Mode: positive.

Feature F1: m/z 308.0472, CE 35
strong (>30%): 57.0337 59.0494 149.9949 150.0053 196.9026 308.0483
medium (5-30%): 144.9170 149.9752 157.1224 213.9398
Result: Unassigned. tR 205 s.

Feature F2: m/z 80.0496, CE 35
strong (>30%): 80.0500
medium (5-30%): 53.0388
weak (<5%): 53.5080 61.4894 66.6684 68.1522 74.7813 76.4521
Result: Ion formula C5H6N+; adduct and structure open. This scan alone may not settle the call. tR 202 s.

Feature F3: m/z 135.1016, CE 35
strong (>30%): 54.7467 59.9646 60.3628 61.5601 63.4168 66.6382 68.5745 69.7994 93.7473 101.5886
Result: Ion formula C6H15O3+; adduct and structure open. This scan alone may not settle the call. Much of the strong signal is not assigned to this ion. tR 205 s.

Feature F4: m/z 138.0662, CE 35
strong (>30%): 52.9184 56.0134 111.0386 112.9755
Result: Ion formula C6H8N3O+; adduct and structure open. tR 204 s.

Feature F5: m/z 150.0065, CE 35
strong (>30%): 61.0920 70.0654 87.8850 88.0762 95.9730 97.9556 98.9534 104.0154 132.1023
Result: Ion formula C4H5KN3O+; adduct and structure open. This ion alone may not settle the call. Much of the strong signal is not assigned to this ion. tR 193 s.

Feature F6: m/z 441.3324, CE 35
strong (>30%): 102.0919 [C5H12NO+] 441.3343 [C24H45N2O5+ precursor]
medium (5-30%): 58.0654 [C3H8N+] 81.0702 [C6H9+] 123.1172 [C9H15+] 140.1438 [C9H18N+] 149.9840 149.9926 150.0008 258.1713 [C13H24NO4+]
Result: Ion C24H45N2O5+, likely [M+H]+ of C24H44N2O5; structure open. tR 192 s.
Structure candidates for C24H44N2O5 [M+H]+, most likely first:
- CC1(C)CC(OC(=O)CCC(=O)OC2CC(C)(C)N(CCO)C(C)(C)C2)CC(C)(C)N1 (in silico), p=16%
- something else, p=84%

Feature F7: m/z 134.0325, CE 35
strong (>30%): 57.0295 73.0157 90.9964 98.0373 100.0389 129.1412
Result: Ion formula C4H5N3NaO+; adduct and structure open. This ion alone may not settle the call. Much of the strong signal is not assigned to this ion. tR 194 s.

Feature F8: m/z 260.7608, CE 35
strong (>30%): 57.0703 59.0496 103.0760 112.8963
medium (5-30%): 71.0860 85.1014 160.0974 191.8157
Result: Unknown. The spectrum may be mixed. tR 201 s.

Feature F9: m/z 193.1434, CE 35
strong (>30%): 59.0496 [C3H7O+]
medium (5-30%): 50.4719 52.6218 53.3005 61.6389 62.8136 78.1530 90.8674 131.1275 141.2261
Result: Ion formula probably C9H21O4+. tR 197 s.

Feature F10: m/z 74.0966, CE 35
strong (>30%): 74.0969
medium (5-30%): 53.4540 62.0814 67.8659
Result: Ion formula probably C4H12N+. This scan alone may not settle the call. tR 197 s.

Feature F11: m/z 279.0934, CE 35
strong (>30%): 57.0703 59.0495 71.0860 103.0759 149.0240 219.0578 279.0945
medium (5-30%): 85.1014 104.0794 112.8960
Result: Ion formula probably C18H16OP+. tR 199 s.

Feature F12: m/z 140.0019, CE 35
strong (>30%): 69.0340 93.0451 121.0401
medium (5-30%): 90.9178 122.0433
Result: Unknown. tR 203 s.

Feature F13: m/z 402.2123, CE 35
strong (>30%): 99.0445 [C5H7O2+] 123.1173 [C9H15+] 145.0500 [C6H9O4+] 202.1083 [C9H16NO4+] 402.2142 [C19H32NO8+ precursor]
medium (5-30%): 81.0702 [C6H9+] 84.0813 [C5H10N+] 112.8963 162.8198 240.3034
Result: Ion C19H32NO8+, likely [M+H]+ of C19H31NO8; structure open. Class: Carboxylic acids and derivatives. tR 193 s.
Structure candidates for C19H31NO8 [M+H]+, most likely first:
- CC1(C)CC(OC(=O)CCC(=O)O)CC(C)(C)N1CCOC(=O)CCC(=O)O (in silico), p=21%
- something else, p=79%

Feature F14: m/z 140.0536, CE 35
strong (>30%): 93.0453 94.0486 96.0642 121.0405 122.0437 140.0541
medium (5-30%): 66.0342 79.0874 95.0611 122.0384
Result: Ion formula C6H7N2O2+; adduct and structure open. The selected precursor is its M+1 isotope peak. tR 195 s.

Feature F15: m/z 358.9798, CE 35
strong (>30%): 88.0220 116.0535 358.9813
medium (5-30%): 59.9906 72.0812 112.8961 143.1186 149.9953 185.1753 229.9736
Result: Unassigned. tR 206 s.

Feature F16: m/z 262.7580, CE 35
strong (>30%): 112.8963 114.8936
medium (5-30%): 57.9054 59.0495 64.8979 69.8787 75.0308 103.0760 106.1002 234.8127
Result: No confident match or formula. The spectrum may be mixed. tR 199 s.

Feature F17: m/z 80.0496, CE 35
strong (>30%): 80.0500 [C5H6N+ precursor]
medium (5-30%): 53.0388 [C4H5+ (HCN lost)]
weak (<5%): 51.0105 [C3HN+•] 59.9943 68.0175
Result: Ion C5H6N+, likely [M+H]+ of C5H5N; structure open. tR 196 s.
Structure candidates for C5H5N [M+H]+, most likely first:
- Pyridine, c1ccncc1, p=43%
- something else, p=57%

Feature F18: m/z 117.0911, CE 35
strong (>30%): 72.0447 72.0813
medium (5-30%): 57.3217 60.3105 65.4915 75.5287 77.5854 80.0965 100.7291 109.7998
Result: Ion formula C6H13O2+; adduct and structure open. Possibly formed in the source. Much of the strong signal is not assigned to this ion. tR 194 s.

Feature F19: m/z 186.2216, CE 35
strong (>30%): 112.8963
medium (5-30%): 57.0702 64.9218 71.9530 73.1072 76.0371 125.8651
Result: Ion formula probably C12H28N+. Much of the strong signal is not assigned to this ion. tR 195 s.

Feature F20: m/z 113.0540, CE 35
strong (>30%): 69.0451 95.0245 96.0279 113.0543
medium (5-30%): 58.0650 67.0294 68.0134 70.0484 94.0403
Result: Likely Cytosine, N=c1ccnc(O)[nH]1 (C4H5N3O, [M+H]+). Class: Diazines. The selected precursor is its M+1 isotope peak. The spectrum may be mixed. tR 191 s.

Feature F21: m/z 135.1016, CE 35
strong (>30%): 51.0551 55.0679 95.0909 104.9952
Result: Ion formula probably C6H15O3+. Much of the strong signal is not assigned to this ion. tR 195 s.

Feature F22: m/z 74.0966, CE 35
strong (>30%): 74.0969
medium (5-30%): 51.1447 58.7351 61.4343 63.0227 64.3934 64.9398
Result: Ion formula C4H12N+; adduct and structure open. This scan alone may not settle the call. tR 202 s.

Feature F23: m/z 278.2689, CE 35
strong (>30%): 57.0703 [C4H9+] 59.0496 [C3H7O+] 71.0860 [C5H11+] 103.0759 [C5H11O2+]
medium (5-30%): 85.1017 [C6H13+] 121.0864 [C5H13O3+] 149.0240 219.0574
weak (<5%): 60.9003 201.0470
Result: Tentatively 1-[2-(2-methoxyethoxy)ethoxy]decane, CCCCCCCCCCOCCOCCOC or a related isomer (C15H32O3, [M+NH4]+). Class: Organooxygen compounds. tR 202 s.
Structure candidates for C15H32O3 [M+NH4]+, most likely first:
- 1-[2-(2-methoxyethoxy)ethoxy]decane, CCCCCCCCCCOCCOCCOC, p=52%
- 2-(1-decoxypropan-2-yloxy)ethanol, CCCCCCCCCCOCC(C)OCCO, p=4%
- something else, p=44%

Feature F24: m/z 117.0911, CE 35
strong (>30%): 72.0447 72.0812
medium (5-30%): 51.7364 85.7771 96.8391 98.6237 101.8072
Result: Ion formula probably C6H13O2+. Possibly formed in the source. Much of the strong signal is not assigned to this ion. tR 206 s.

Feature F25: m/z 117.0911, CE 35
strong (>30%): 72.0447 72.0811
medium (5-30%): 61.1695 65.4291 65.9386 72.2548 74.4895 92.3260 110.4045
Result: Ion formula C6H13O2+; adduct and structure open. Possibly formed in the source. Much of the strong signal is not assigned to this ion. tR 199 s.

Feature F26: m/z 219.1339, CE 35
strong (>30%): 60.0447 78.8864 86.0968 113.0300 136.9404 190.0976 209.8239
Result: Ion formula probably C9H19N2O4+. Much of the strong signal is not assigned to this ion. tR 195 s.

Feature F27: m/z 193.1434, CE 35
strong (>30%): 59.0495 [C3H7O+]
medium (5-30%): 84.0345 87.0628 90.8649
weak (<5%): 51.0049 95.9377
Result: Ion formula probably C9H21O4+. tR 192 s.

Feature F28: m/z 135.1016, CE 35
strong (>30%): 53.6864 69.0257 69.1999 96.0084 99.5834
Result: Ion formula probably C6H15O3+. This scan alone may not settle the call. Much of the strong signal is not assigned to this ion. tR 200 s.

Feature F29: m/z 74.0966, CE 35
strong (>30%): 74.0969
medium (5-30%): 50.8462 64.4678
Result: Ion formula probably C4H12N+. This scan alone may not settle the call. tR 192 s.

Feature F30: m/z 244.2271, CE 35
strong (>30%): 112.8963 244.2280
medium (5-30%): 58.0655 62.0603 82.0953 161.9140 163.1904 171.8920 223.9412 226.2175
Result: Ion formula C14H30NO2+; adduct and structure open. This scan alone may not settle the call. tR 195 s.

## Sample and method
Source: Vibrio cholerae
Instrument: Thermo Fusion Orbitrap
Run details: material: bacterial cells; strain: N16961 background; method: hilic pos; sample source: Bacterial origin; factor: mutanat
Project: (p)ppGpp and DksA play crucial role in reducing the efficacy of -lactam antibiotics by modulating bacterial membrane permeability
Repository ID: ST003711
